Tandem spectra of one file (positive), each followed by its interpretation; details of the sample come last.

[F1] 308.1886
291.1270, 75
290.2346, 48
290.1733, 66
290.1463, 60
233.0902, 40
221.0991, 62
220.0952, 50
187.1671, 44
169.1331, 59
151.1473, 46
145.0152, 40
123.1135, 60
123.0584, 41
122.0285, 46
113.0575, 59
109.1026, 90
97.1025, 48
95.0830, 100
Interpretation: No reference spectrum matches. No formula scored well. Fragments with one fitting formula: 97.1025 C7H13+. tR 189 s.

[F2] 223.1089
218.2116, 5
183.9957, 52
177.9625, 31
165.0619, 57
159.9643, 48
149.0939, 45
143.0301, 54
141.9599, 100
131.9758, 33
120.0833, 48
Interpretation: Best ion formula, uncertain: C11H15N2O3+. A better scan would help confirm this. Some main peaks are unassigned, so the spectrum may be mixed. tR 88 s.

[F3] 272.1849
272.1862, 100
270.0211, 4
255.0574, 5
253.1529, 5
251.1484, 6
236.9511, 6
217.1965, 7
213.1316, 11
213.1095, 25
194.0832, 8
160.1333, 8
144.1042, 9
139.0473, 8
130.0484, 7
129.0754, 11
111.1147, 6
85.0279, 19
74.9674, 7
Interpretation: Best ion formula, uncertain: C14H26NO4+. A better scan would help confirm this. tR 172 s.

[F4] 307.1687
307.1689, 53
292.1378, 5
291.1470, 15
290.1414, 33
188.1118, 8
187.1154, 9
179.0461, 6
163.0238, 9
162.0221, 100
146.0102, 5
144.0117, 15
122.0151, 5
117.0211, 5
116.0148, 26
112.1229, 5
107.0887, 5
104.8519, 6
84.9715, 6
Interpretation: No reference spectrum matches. Tentative formulas, best first: C13H27N2O4S+ (62% of fragment height). The first would be C13H26N2O4S as [M+H]+. Assuming C13H27N2O4S+: fragment formulas: 290.1414 C13H24NO4S+, 188.1118 C9H18NOS+, 187.1154 C10H19OS+, 162.0221 C5H8NO3S+, 144.0117 C5H6NO2S+. Losses from the precursor: NH3 to 290.1414. tR 183 s.

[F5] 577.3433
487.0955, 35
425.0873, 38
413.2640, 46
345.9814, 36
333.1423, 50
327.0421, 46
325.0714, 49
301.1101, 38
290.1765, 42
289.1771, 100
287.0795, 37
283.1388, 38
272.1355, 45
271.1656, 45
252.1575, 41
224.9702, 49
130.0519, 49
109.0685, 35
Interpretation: Best ion formula, uncertain: C26H49N4O10+. Another ion of the same compound would help confirm this. tR 172 s.
Peak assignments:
  271.1656 = C13H23N2O4+
  272.1355 = C9H22NO8+
  290.1765 = C17H24NO3+
  333.1423 = C12H21N4O7+
  413.2640 = C21H37N2O6+ loss of C5H12N2O4

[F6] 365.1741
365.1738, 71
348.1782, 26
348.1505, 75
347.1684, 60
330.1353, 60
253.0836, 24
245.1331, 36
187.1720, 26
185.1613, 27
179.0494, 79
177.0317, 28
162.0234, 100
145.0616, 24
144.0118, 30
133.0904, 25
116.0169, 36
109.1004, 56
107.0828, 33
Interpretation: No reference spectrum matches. No formula scored well. Losses from the precursor: H2O + NH3 to 330.1353. tR 191 s.

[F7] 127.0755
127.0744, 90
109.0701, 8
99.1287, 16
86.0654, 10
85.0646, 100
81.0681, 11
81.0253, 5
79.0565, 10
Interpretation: Ion C7H11O2+, likely [M+H]+ of C7H10O2; structure open. A better scan would help confirm this. tR 158 s.
Peak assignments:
  85.0646 = C5H9O+ loss of C2H2O
  127.0744 = C7H11O2+ (precursor)
Candidates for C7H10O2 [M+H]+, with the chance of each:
  CC1CC(C)C(=O)C1=O: 27%
  penta-1,2-dienyl acetate, CCC=C=COC(C)=O: 8%
  1-(2-methylcyclopropyl)propane-1,2-dione, CC(=O)C(=O)C1CC1C: 5%
  not listed: 60%

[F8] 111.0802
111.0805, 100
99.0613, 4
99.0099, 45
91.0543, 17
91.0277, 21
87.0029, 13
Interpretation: Best ion formula, uncertain: C7H11O+. Possibly formed in the source. tR 176 s.

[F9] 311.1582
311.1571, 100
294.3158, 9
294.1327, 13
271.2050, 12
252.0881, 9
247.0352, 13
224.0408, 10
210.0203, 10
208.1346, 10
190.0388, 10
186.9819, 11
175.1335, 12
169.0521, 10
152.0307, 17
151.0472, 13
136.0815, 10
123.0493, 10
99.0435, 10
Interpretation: Best ion formula, uncertain: C13H24N2NaO5+. Another ion of the same compound would help confirm this. tR 165 s.

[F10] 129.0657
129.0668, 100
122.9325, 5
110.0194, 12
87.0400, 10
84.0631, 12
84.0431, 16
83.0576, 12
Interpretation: The ion is C5H9N2O2+. Possibly formed in the source. tR 176 s.

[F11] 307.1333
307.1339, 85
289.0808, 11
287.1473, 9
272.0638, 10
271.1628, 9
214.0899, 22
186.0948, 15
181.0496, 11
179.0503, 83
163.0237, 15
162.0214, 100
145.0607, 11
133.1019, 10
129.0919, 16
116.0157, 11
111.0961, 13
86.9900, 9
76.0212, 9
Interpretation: Best ion formula, uncertain: C12H23N2O5S+. tR 145 s.
Peak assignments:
  76.0212 = C2H6NS+
  86.9900 = C3H3OS+
  116.0157 = C4H6NOS+ loss of C8H17NO4
  129.0919 = C7H13O2+ loss of C5H10N2O3S
  133.1019 = C10H13+ loss of C2H10N2O5S
  145.0607 = C5H9N2O3+ loss of C7H14O2S
  162.0214 = C5H8NO3S+ loss of C7H15NO2
  181.0496 = C9H9O4+ loss of C3H14N2OS
  186.0948 = C9H16NOS+ loss of C3H7NO4
  214.0899 = C10H16NO2S+ loss of C2H7NO3
  307.1339 = C12H23N2O5S+ (precursor)
Candidates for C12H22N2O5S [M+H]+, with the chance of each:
  CCCCC(O)CC(=O)NC(CS)C(=O)NCC(=O)O (in silico): 11%
  not listed: 89%

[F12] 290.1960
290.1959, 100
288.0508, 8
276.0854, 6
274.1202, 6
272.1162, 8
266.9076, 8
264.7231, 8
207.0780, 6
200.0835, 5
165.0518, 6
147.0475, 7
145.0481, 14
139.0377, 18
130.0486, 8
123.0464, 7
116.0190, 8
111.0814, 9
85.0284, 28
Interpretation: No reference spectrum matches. No formula scored well. Fragments with one fitting formula: 111.0814 C7H11O+, 85.0284 C4H5O2+. tR 132 s.

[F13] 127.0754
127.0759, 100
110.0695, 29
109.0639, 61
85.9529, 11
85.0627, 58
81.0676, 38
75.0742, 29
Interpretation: The ion is C7H11O2+. tR 180 s.

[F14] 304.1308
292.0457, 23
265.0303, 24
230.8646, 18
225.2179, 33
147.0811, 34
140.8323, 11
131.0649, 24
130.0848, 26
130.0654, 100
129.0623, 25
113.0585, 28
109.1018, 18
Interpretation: Best ion formula, uncertain: C15H18N3O4+. tR 151 s.
Peak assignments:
  109.1018 = C8H13+ loss of C7H5N3O4
  130.0654 = C9H8N+ loss of C6H10N2O4
  130.0848 = C6H12NO2+ loss of C9H6N2O2
  147.0811 = C10H11O+ loss of C5H7N3O3
Candidates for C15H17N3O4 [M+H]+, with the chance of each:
  indol-3-ylacetylglutamine, NC(=O)CCC(NC(=O)Cc1c[nH]c2ccccc12)C(=O)O: 46%
  not listed: 54%

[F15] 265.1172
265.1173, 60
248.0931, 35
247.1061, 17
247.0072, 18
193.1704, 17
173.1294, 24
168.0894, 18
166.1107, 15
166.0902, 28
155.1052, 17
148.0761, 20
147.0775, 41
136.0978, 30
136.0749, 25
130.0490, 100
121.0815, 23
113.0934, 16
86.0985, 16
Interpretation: [M+H]+ of C13H16N2O4; a weak lead is Phenylacetylglutamine, NC(=O)CCC(NC(=O)Cc1ccccc1)C(=O)O or something close to it. tR 135 s.
Peak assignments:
  130.0490 = C5H8NO3+ loss of C8H9NO
  136.0749 = C8H10NO+ loss of C5H7NO3
  147.0775 = C5H11N2O3+ loss of C8H6O
  148.0761 = C9H10NO+ loss of C4H7NO3
  155.1052 = C9H15O2+ loss of C4H2N2O2
  247.1061 = C13H15N2O3+ loss of H2O
  248.0931 = C13H14NO4+ loss of NH3
  265.1173 = C13H17N2O4+ (precursor)
Candidates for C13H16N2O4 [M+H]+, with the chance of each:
  Phenylacetylglutamine, NC(=O)CCC(NC(=O)Cc1ccccc1)C(=O)O: 43%
  not listed: 57%

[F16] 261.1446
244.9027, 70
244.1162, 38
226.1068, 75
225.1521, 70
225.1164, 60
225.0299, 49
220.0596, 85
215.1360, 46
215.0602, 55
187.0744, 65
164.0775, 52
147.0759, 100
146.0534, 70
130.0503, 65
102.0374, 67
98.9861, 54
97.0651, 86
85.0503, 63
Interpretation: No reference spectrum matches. No formula scored well. Losses from the precursor: NH3 to 244.1162, H2O + NH3 to 226.1068. tR 73 s.

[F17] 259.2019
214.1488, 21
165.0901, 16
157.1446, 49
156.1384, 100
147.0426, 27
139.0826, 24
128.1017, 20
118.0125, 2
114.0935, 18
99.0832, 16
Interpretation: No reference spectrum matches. Tentative formulas, best first: C13H27N2O3+ (34% of fragment height). tR 138 s.

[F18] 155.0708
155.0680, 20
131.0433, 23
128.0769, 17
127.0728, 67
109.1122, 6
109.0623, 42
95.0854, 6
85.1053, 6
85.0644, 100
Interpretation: The ion is C8H11O3+. A better scan would help confirm this. tR 156 s.

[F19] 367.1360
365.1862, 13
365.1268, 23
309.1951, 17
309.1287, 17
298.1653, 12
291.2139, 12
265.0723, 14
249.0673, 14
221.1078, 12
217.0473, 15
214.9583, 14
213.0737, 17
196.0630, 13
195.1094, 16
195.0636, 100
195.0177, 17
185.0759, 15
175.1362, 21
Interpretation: Best ion formula, uncertain: C16H24NaO8+. tR 181 s.

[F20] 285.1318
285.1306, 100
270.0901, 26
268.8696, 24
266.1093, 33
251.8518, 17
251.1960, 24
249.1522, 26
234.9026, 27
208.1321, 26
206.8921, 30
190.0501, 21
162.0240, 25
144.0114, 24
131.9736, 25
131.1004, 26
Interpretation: Best ion formula, uncertain: C12H22NaO6+. Another ion of the same compound would help confirm this. Some main peaks are unassigned, so the spectrum may be mixed. tR 187 s.

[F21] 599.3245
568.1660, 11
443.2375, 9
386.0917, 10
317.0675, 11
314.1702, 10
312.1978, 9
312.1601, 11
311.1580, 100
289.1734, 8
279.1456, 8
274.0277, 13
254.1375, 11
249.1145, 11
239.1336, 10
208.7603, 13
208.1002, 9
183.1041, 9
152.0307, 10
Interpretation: Ion C26H48N4NaO10+, likely [2M+Na]+ of C13H24N2O5; structure open. Another ion of the same compound would help confirm this. tR 172 s.
Peak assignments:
  239.1336 = C7H19N4O5+
  312.1978 = C20H26NO2+

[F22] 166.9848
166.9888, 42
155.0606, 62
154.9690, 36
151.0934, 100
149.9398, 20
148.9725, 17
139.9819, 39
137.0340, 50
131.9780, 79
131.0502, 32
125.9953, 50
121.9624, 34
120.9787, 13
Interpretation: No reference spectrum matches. No formula scored well. Losses from the precursor: CH3NO to 121.9624, CH2O2 to 120.9787. tR 116 s.

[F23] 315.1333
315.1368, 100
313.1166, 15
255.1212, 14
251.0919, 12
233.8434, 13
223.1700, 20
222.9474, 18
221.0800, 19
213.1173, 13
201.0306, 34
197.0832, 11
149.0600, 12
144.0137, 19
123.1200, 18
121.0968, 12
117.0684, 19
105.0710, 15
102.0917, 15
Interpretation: Best ion formula, uncertain: C12H24N2NaO4S+. Another ion of the same compound would help confirm this. tR 139 s.
Peak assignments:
  102.0917 = C5H12NO+
  105.0710 = C8H9+
  121.0968 = C4H13N2O2+ loss of C8H11NaO2S
  149.0600 = C9H9O2+ loss of C3H15N2NaO2S
  197.0832 = C7H17O4S+ loss of C5H7N2Na
  201.0306 = C5H10N2NaO3S+ loss of C7H14O
  315.1368 = C12H24N2NaO4S+ (precursor)

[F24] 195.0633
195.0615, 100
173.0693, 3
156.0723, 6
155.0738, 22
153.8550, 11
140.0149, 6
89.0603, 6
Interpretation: The ion is C8H12NaO4+. Another ion of the same compound would help confirm this. tR 158 s.

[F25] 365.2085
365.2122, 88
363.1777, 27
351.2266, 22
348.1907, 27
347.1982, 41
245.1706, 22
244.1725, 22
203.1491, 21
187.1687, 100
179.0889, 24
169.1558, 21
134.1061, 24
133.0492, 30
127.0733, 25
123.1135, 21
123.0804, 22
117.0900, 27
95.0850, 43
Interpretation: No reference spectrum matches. No formula scored well. Losses from the precursor: H2O to 347.1982. tR 189 s.

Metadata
Species: Homo sapiens
MS platform: maXis
Sample metadata: material: skin swab, Armpit; treatment: personal products before study; clinical group: healthy; method: C18 positive ESI, maXis Q-TOF; time: week 0.5
Data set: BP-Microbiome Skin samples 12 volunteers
